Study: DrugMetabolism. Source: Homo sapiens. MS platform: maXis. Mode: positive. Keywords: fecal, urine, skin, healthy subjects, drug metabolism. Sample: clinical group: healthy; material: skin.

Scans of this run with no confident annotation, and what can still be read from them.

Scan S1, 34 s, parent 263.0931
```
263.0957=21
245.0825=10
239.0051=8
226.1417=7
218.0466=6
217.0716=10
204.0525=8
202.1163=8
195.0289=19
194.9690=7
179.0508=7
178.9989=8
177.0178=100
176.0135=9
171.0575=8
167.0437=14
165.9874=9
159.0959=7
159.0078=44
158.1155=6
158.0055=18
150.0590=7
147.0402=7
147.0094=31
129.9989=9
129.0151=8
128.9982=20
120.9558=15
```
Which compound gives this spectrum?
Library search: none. No confident formula. Losses from the precursor: H2O to 245.0825, C5H8 to 195.0289.

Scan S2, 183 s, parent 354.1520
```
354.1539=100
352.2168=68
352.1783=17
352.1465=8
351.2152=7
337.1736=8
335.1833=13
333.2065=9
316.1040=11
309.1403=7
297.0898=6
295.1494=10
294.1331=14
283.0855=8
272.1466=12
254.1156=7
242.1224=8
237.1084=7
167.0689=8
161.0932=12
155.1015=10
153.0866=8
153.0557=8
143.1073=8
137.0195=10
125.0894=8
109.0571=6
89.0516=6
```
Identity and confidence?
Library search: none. No confident formula. Fragments with one fitting formula: 143.1073 C8H15O2+.

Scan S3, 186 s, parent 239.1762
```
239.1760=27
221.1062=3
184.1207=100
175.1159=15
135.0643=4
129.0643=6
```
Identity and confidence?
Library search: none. Candidate ion formulas, none certain: C13H23N2O2+ (44% of fragment height).

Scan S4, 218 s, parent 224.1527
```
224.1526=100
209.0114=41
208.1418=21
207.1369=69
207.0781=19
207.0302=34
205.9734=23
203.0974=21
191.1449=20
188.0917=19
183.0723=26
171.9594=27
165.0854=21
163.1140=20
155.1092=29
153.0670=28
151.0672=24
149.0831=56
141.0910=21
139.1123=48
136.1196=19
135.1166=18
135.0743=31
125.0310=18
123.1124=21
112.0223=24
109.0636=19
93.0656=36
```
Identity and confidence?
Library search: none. No confident formula.

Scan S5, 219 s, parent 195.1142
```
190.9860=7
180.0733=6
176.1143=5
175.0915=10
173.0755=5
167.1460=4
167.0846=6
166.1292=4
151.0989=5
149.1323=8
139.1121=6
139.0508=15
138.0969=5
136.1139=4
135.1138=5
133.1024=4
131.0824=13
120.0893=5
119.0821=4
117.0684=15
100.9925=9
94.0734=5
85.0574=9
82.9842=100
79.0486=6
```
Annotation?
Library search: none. No confident formula. Losses from the precursor: C4H8 to 139.0508, C6H6 to 117.0684.

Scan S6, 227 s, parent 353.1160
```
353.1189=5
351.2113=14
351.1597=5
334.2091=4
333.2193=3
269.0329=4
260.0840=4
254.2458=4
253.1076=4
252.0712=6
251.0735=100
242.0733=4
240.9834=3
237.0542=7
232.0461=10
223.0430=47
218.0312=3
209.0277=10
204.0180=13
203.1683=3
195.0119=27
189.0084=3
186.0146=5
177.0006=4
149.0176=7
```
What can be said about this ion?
Probably not a sample metabolite as such: calcium adduct ion, CaC16H22N2O3Na+.

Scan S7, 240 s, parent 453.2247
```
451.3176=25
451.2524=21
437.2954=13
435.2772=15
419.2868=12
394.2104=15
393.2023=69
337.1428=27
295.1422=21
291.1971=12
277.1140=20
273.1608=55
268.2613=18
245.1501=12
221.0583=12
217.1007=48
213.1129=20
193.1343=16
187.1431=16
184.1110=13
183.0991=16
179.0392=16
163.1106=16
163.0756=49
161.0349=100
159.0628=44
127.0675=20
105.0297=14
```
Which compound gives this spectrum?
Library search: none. No confident formula. Losses from the precursor: C2H4O2 to 393.2023, C6H12O6 to 273.1608.

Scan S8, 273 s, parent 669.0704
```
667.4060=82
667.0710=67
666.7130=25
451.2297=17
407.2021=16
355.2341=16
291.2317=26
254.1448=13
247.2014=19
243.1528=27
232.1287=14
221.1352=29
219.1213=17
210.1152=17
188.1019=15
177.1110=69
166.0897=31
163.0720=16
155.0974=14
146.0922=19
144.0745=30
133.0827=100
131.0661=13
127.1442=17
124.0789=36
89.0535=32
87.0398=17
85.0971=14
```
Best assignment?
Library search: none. No confident formula. Fragments with one fitting formula: 144.0745 C5H10N3O2+.

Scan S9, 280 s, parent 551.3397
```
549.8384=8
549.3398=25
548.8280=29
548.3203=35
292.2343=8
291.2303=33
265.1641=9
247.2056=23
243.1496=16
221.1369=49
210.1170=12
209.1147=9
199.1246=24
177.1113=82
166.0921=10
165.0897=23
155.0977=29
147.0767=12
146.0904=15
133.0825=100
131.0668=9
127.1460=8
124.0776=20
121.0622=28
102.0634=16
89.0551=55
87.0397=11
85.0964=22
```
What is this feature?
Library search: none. No confident formula. Fragments with one fitting formula: 146.0904 C5H12N3O2+, 127.1460 C9H19+.

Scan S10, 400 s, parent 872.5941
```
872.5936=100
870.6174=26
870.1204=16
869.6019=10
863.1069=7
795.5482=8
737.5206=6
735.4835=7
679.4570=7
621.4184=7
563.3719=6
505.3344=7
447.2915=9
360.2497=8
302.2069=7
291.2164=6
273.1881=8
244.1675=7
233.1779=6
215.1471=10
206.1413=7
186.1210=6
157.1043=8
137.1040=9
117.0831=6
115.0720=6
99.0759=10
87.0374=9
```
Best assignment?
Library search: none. No confident formula.
